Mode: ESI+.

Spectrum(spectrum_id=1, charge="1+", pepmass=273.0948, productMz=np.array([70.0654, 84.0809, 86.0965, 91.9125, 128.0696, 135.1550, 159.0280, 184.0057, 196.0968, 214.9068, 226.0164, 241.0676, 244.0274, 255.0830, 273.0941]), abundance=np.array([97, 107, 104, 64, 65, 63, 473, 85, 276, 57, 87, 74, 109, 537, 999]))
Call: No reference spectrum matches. No formula scored well. Mass differences fit CH4O to 241.0676. By mass alone: 86.0965 C5H12N+, 84.0809 C5H10N+, 70.0654 C4H8N+. RT 33 s.

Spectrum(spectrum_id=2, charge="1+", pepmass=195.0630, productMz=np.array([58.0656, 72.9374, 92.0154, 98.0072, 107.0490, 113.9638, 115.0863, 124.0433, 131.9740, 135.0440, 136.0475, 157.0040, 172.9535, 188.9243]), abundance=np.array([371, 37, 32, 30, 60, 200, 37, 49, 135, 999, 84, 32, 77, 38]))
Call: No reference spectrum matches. No formula scored well. By mass alone: 58.0656 C3H8N+. RT 62 s.

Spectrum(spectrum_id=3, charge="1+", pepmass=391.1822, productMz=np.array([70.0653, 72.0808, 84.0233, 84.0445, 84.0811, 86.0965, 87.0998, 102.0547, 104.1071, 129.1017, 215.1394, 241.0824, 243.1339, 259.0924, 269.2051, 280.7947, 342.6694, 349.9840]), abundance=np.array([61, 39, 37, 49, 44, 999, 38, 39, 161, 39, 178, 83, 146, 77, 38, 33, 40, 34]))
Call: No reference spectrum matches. Ranked ion formulas (unconfirmed): C15H27N4O8+, score 0.42. By mass alone: 104.1071 C5H14NO+, 86.0965 C5H12N+, 70.0653 C4H8N+. RT 28 s.

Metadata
Organism or sample type: Mus musculus
Acquired on: Q Exactive
Method: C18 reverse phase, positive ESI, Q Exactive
Sex: female
Extract: methanol-water (1:1)
Material: kidney
Study: ABX 3D Mouse Plates 17-21
